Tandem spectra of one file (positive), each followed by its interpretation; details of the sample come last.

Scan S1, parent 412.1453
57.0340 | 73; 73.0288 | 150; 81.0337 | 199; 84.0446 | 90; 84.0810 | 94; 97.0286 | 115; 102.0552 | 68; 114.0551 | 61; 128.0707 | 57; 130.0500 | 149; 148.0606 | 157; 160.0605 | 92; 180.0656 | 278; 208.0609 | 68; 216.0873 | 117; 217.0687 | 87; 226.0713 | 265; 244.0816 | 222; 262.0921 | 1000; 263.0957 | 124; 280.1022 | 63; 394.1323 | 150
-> Fragments with one fitting formula: 130.0500 C5H8NO3+, 114.0551 C5H8NO2+, 102.0552 C4H8NO2+, 84.0810 C5H10N+, 84.0446 C4H6NO+, 81.0337 C5H5O+, 73.0288 C3H5O2+, 57.0340 C3H5O+. It comes off at 20 s.

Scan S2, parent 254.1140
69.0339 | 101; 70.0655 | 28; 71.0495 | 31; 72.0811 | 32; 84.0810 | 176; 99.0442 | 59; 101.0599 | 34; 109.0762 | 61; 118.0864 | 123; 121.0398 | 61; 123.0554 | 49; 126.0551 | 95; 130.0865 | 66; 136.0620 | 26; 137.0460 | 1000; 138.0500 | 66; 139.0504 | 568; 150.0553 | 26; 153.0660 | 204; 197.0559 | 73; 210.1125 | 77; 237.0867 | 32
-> Ion formula probably C11H16N3O4+. Confidence 0.55. It comes off at 22 s.
Peak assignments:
- 69.0339 C4H5O+
- 84.0810 C5H10N+
- 99.0442 C5H7O2+
- 109.0762 C6H9N2+
- 118.0864 C5H12NO2+
- 121.0398 C6H5N2O+
- 123.0554 C6H7N2O+
- 126.0551 C6H8NO2+
- 130.0865 C6H12NO2+
- 139.0504 C6H7N2O2+
- 153.0660 C7H9N2O2+
- 197.0559 C8H9N2O4+ (loss of C3H7N)

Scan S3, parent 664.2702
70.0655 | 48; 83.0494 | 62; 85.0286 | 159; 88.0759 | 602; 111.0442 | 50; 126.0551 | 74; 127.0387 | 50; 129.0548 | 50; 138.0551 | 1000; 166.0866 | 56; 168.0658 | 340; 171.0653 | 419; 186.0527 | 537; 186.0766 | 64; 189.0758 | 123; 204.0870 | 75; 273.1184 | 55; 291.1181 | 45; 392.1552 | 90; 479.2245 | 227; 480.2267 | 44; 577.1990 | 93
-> Fragments with one fitting formula: 88.0759 C4H10NO+, 85.0286 C4H5O2+, 83.0494 C5H7O+. It comes off at 31 s.

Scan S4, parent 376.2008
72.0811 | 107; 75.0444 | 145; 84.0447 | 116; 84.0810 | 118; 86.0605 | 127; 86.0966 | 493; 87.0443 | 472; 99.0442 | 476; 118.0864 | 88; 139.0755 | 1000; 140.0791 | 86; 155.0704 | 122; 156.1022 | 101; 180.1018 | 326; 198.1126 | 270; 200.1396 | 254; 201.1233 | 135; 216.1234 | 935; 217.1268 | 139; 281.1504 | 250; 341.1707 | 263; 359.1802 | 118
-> Fragments with one fitting formula: 118.0864 C5H12NO2+, 87.0443 C4H7O2+, 86.0966 C5H12N+, 86.0605 C4H8NO+, 84.0810 C5H10N+, 84.0447 C4H6NO+, 75.0444 C3H7O2+, 72.0811 C4H10N+. Possible markers: 86.0966 (leucine or isoleucine immonium). It comes off at 31 s.

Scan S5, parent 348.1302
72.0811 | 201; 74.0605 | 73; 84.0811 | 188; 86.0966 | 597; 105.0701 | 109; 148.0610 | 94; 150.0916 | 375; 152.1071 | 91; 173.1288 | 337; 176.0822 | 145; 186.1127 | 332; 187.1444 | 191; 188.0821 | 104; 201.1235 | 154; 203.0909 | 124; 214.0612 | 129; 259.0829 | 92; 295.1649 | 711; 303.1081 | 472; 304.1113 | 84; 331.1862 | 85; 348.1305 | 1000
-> Ion formula probably C14H22NO9+. This scan alone may not settle the call. Confidence 0.66. It comes off at 32 s.
Peak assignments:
- 105.0701 C8H9+
- 150.0916 C9H12NO+
- 152.1071 C9H14NO+
- 186.1127 C9H16NO3+
- 203.0909 C9H15O5+
- 259.0829 C11H15O7+ (loss of C3H7NO2)
- 303.1081 C13H19O8+ (loss of CH3NO)
- 348.1305 C14H22NO9+ precursor

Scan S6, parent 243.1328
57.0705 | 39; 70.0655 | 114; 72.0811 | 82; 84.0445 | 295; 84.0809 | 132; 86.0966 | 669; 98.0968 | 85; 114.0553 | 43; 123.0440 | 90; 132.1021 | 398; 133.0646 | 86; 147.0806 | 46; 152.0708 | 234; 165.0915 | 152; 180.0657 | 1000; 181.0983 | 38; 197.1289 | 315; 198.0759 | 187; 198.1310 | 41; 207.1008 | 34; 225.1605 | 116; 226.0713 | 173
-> Mass differences fit C2H7N to 198.0759. Fragments with one fitting formula: 98.0968 C6H12N+, 86.0966 C5H12N+, 84.0809 C5H10N+, 84.0445 C4H6NO+, 72.0811 C4H10N+, 70.0655 C4H8N+. Possible markers: 86.0966 (leucine or isoleucine immonium), 84.0445 (glutamate or glutamine fragment). It comes off at 45 s.

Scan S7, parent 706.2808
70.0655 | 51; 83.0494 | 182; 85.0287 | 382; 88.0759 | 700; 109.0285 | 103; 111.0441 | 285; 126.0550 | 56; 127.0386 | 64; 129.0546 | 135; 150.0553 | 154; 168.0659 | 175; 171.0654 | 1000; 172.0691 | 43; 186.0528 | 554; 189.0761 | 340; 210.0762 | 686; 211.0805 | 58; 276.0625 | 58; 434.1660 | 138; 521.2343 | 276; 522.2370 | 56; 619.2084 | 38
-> Fragments with one fitting formula: 88.0759 C4H10NO+, 85.0287 C4H5O2+, 83.0494 C5H7O+, 70.0655 C4H8N+. It comes off at 90 s.

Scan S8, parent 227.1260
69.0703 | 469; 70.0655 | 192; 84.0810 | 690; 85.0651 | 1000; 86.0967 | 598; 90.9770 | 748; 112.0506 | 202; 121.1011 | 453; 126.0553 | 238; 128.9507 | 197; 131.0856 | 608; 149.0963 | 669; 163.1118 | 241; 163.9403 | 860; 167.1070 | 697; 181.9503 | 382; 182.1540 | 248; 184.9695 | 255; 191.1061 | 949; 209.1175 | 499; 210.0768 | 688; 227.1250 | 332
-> Mass differences fit 2 H2O to 191.1061. Fragments with one fitting formula: 86.0967 C5H12N+, 85.0651 C5H9O+, 84.0810 C5H10N+, 70.0655 C4H8N+, 69.0703 C5H9+. Possible markers: 86.0967 (leucine or isoleucine immonium), 84.0810 (lysine or pipecolate immonium), 70.0655 (proline immonium). It comes off at 92 s.

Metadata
Organism or sample type: Mus musculus
Instrument: Q Exactive
Strain: C57BL/6N
Method: C18 UHPLC, Q Exactive, positive mode
Material: feces
Dataset: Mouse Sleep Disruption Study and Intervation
Keywords: Sleep Disruption
